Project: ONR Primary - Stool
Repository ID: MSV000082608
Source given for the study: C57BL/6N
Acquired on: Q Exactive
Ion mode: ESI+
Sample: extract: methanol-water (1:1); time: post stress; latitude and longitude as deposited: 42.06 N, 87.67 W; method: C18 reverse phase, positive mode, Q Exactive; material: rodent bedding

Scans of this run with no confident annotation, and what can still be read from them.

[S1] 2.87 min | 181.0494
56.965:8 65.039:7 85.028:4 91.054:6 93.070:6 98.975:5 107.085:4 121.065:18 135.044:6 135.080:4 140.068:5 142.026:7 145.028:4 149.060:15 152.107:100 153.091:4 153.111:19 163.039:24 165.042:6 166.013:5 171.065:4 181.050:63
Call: Ion formula C9H9O4+; adduct and structure open. A better scan would help confirm this.

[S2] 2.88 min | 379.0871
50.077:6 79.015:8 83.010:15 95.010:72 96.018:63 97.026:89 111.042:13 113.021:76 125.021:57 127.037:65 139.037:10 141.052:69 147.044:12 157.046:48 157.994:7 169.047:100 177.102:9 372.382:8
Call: No confident formula. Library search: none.

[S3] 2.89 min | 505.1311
145.028:1 150.055:7 163.038:2 168.066:2 177.015:6[C7H6NaO4+] 177.055:7[C10H9O3+] 181.050:2 190.023:2 192.039:54[C8H9NaO4+•] 193.047:13[C8H10NaO4+] 291.083:6[C13H16NaO6+] 335.072:8[C14H16NaO8+] 474.114:1 505.131:100[C22H26NaO12+ (precursor)]
Call: Tentatively COc1cc(C(=O)OCC2OC(Oc3cc(OC)c(O)c(OC)c3)C(O)C(O)C2O)ccc1O or a related isomer (C22H26O12, [M+Na]+). Estimated probability 0.52.

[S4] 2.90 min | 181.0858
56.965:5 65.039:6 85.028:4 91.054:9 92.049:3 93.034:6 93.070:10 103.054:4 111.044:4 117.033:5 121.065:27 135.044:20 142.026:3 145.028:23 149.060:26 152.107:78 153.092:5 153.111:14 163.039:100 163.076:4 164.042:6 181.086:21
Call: Ion formula C10H13O3+; adduct and structure open. Much of the strong signal is not assigned to this ion.

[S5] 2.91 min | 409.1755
72.081:42[C4H10N+] 86.096:2 98.133:2 163.039:2 201.054:37[C12H9O3+] 256.057:3 267.101:18[C17H15O3+] 279.100:4 293.080:100[C18H13O4+] 294.083:5 364.155:8[C22H22NO4+] 392.149:56[C23H22NO5+] 393.151:9 409.177:50[C23H25N2O5+ (precursor)]
Call: Ion C23H25N2O5+, likely [M+H]+ of C23H24N2O5; structure open. Estimated probability 0.85.

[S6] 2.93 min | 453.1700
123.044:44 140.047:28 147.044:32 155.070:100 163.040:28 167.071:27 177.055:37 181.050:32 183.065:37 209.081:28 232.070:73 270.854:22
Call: Low-mass fragments fit 167.071 C9H11O3+, 155.070 C8H11O3+, 123.044 C7H7O2+. No confident formula. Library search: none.

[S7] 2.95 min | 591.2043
83.010:10[C2H4NaO2+] 95.010:17[C3H4NaO2+] 96.018:8 97.026:3 111.005:4[C3H4NaO3+] 112.013:4 113.021:24[C3H6NaO3+] 144.003:4 157.047:6[C5H10NaO4+] 158.019:3 167.032:3 185.042:41[C6H10NaO5+] 201.037:20[C6H10NaO6+] 202.060:3 203.052:13[C6H12NaO6+] 217.047:6[C10H10NaO4+] 232.070:98[C11H13NaO4+•] 233.076:9 365.120:9[C16H22NaO8+] 381.115:10[C16H22NaO9+] 407.131:7[C18H24NaO9+] 591.204:100[C27H36NaO13+ (precursor)]
Call: Ion C27H36NaO13+, likely [M+Na]+ of C27H36O13; structure open. Estimated probability 0.96.
Possible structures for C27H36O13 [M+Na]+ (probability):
- Citrusin B, COc1cc(C(O)C(CO)Oc2c(OC)cc(C=CCO)cc2OC)ccc1OC1OC(CO)C(O)C(O)C1O: 0.06
- COc1cc(C(O)C(COC2OC(CO)C(O)C(O)C2O)Oc2c(OC)cc(C=CCO)cc2OC)ccc1O: 0.05
- Guaiacylglycerol beta-sinapyl ether 7-O-glucoside, COc1cc(C(OC2OC(CO)C(O)C(O)C2O)C(CO)Oc2c(OC)cc(C=CCO)cc2OC)ccc1O: 0.05
- something else: 0.84

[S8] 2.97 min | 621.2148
83.010:5[C2H4NaO2+] 95.010:9[C3H4NaO2+] 96.018:5 113.021:18[C3H6NaO3+] 121.028:8[C7H5O2+] 164.836:4 177.055:23[C10H9O3+] 185.042:39[C6H10NaO5+] 194.196:4 201.037:22[C6H10NaO6+] 203.052:9[C6H12NaO6+] 205.047:6[C9H10NaO4+] 215.068:4[C11H12NaO3+] 219.062:5[C10H12NaO4+] 231.064:5 232.070:100[C11H13NaO4+•] 233.079:27[C11H14NaO4+] 395.130:4[C17H24NaO9+] 411.125:8[C17H24NaO10+] 480.570:4 499.015:4 621.215:80[C28H38NaO14+ (precursor)]
Call: Tentatively COc1cc(C(O)C(COC2OC(CO)C(O)C(O)C2O)Oc2c(OC)cc(C=CCO)cc2OC)cc(OC)c1O or a related isomer (C28H38O14, [M+Na]+). Estimated probability 0.52.
Possible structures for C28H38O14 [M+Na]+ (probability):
- COc1cc(C(O)C(COC2OC(CO)C(O)C(O)C2O)Oc2c(OC)cc(C=CCO)cc2OC)cc(OC)c1O: 0.12
- COc1cc(C(O)C(COC2C(O)OC(CO)C(O)C2O)Oc2c(OC)cc(C=CCO)cc2OC)cc(OC)c1O: 0.04
- COc1cc(C(OC2OC(CO)C(O)C(O)C2O)C(CO)Oc2c(OC)cc(C=CCO)cc2OC)cc(OC)c1O: 0.04
- something else: 0.80

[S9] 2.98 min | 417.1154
86.060:1 98.073:1 147.045:1[C9H7O2+] 148.180:1 167.070:6[C9H11O3+] 195.779:1 220.034:11[C9H9NaO5+•] 221.042:2[C9H10NaO5+] 233.080:2[C13H13O4+] 289.292:1 417.115:100[C19H22NaO9+ (precursor)]
Call: Tentative composition C19H22NaO9+. Estimated probability 0.55.
Possible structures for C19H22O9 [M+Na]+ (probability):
- COc1cc(C(O)C(CO)Oc2c(OC)cc(C(=O)O)cc2OC)ccc1O: 0.17
- something else: 0.83

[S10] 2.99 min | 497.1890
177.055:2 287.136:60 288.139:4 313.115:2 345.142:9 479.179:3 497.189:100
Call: Tentative formulas, best first: C24H30N2NaO8+ 0.76. The first would be C24H30N2O8 as [M+Na]+. If C24H30N2NaO8+: main product ions: 479.179 C24H28N2NaO7+, 345.142 C16H22N2NaO5+, 287.136 C14H20N2NaO3+. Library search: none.

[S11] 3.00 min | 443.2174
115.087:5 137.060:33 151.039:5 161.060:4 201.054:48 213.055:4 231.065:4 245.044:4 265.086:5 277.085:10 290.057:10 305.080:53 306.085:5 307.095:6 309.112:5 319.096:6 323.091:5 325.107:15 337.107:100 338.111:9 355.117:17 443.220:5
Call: Tentative composition C24H31N2O6+. Much of the strong signal is not assigned to this ion.

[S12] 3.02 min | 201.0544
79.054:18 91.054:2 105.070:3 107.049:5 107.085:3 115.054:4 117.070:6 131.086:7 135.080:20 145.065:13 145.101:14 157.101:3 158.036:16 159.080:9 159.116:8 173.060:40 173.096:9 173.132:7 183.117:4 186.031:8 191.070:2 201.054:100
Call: Ion formula C12H9O3+; adduct and structure open.

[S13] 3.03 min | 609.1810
71.049:33[C4H7O+] 85.028:39[C4H5O2+] 89.060:8[C4H9O2+] 129.055:7[C6H9O3+] 301.069:7 313.070:76[C17H13O6+] 314.073:8 325.071:7[C18H13O6+] 339.086:9[C19H15O6+] 343.081:100[C18H15O7+] 344.085:8 353.101:10[C20H17O6+] 367.081:56[C20H15O7+] 379.081:8 391.080:8 393.096:8 397.091:26[C21H17O8+] 409.091:18 411.107:19[C22H19O8+] 427.102:20[C22H19O9+] 445.113:25[C22H21O10+] 463.123:19[C22H23O11+]
Call: Tentatively COc1cc(-c2cc(=O)c3c(O)c(C4OC(CO)C(O)C(O)C4OC4OC(C)C(O)C(O)C4O)c(O)cc3o2)ccc1O or a related isomer (C28H32O15, [M+H]+). Class: Flavonoids. Estimated probability 0.53.
Possible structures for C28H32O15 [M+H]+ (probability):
- COc1cc(-c2cc(=O)c3c(O)c(C4OC(CO)C(O)C(O)C4OC4OC(C)C(O)C(O)C4O)c(O)cc3o2)ccc1O: 0.08
- COc1ccc(-c2cc(=O)c3c(O)c(C4OC(CO)C(O)C(O)C4OC4OC(C)C(O)C(O)C4O)c(O)cc3o2)cc1O (in silico): 0.05
- COc1cc2oc(-c3ccc(O)c(O)c3)cc(=O)c2c(O)c1C1OC(CO)C(O)C(O)C1OC1OC(C)C(O)C(O)C1O: 0.03
- something else: 0.84

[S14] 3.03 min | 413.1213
103.039:5[C4H7O3+] 121.029:5[C7H5O2+] 137.060:6[C8H9O2+] 177.054:20[C10H9O3+] 201.054:10[C12H9O3+] 207.079:20 215.034:6[C12H7O4+] 235.076:27[C16H11O2+] 249.092:6 267.101:100[C17H15O3+] 293.080:69[C18H13O4+] 294.085:5 321.072:6[C17H14NaO5+] 413.122:99[C20H22NaO8+ (precursor)]
Call: Tentative composition C20H22NaO8+. Another ion of the same compound would help confirm this. Estimated probability 0.63.

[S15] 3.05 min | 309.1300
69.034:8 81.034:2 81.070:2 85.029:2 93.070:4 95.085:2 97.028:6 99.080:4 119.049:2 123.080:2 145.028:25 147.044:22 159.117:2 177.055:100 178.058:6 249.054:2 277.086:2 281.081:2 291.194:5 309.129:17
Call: Tentative composition C14H22NaO6+. This spectrum alone may not be enough to confirm it.

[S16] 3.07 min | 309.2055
57.034:8[C3H5O+] 67.055:10[C5H7+] 69.034:9[C4H5O+] 79.054:7[C6H7+] 81.034:13[C5H5O+] 81.070:21[C6H9+] 93.070:13[C7H9+] 95.086:11[C7H11+] 97.028:9[C5H5O2+] 99.081:16[C6H11O+] 107.049:8[C7H7O+] 109.065:9[C7H9O+] 123.080:11[C8H11O+] 135.117:8[C10H15+] 145.028:31[C9H5O2+] 147.044:33[C9H7O2+] 159.117:8[C12H15+] 177.054:100 178.058:9 273.184:9[C18H25O2+] 291.194:25[C18H27O3+] 309.205:13[C18H29O4+ (precursor)]
Call: Ion formula C18H29O4+; adduct and structure open. Another ion of the same compound would help confirm this. Estimated probability 0.93.

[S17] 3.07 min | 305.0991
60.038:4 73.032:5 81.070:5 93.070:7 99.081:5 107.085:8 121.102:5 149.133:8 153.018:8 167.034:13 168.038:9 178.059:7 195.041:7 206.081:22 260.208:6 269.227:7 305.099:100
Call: Low-mass fragments fit 149.133 C11H17+, 107.085 C8H11+, 93.070 C7H9+, 81.070 C6H9+. No confident formula. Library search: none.

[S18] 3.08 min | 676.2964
93.033:16[C6H5O+] 106.041:10[C7H6O+•] 121.065:17[C8H9O+] 125.060:7[C7H9O2+] 145.028:8[C9H5O2+] 149.060:46[C9H9O2+] 153.091:16[C9H13O2+] 163.039:3 167.069:4 177.055:61[C10H9O3+] 178.058:5 181.086:32[C10H13O3+] 207.066:5[C11H11O4+] 209.081:100[C11H13O4+] 210.085:7 337.177:2 387.143:14[C21H23O7+]
Call: Ion C34H46NO13+, likely [M+NH4]+ of C34H42O13; structure open. Estimated probability 0.83.

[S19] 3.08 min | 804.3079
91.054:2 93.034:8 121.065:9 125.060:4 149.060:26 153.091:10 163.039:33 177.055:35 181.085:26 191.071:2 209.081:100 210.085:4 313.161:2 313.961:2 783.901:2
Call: Low-mass fragments fit 121.065 C8H9O+, 93.034 C6H5O+. No confident formula. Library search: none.

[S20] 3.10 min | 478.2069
91.054:10[C7H7+] 93.033:11[C6H5O+] 106.041:5 119.049:11[C8H7O+] 121.065:11[C8H9O+] 125.060:7[C7H9O2+] 131.049:3 149.060:34[C9H9O2+] 151.075:9[C9H11O2+] 153.091:10[C9H13O2+] 167.070:15[C9H11O3+] 177.055:40[C10H9O3+] 179.070:14[C10H11O3+] 180.078:7 181.086:26[C10H13O3+] 182.094:15[C10H14O3+•] 191.070:15[C11H11O3+] 192.078:25[C11H12O3+•] 207.065:77[C11H11O4+] 208.069:5 209.081:100[C11H13O4+] 210.088:33[C11H14O4+•]
Call: Tentative composition C24H32NO9+. Estimated probability 0.80.

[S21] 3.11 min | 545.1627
60.063:6 69.938:6 78.886:5 84.941:6 97.038:6 126.084:6 177.053:8 202.879:6 205.047:7[C9H10NaO4+] 231.063:11[C11H12NaO4+] 320.087:100[C14H17NaO7+•] 321.092:23 328.283:8 408.249:7 459.452:6 545.165:75[C25H30NaO12+ (precursor)]
Call: Tentative composition C25H30NaO12+. A better scan would help confirm this. Estimated probability 0.69.

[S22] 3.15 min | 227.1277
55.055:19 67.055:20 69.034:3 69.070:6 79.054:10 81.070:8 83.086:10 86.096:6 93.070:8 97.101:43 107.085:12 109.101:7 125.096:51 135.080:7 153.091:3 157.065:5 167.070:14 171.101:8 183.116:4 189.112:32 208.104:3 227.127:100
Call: Precursor loses C6H10O4 to 81.070. Low-mass fragments fit 153.091 C9H13O2+, 125.096 C8H13O+, 109.101 C8H13+, 107.085 C8H11+, 97.101 C7H13+, 93.070 C7H9+, 86.096 C5H12N+, 83.086 C6H11+, 81.070 C6H9+, 79.054 C6H7+, 69.070 C5H9+, 67.055 C5H7+, 55.055 C4H7+. No confident formula. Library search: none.
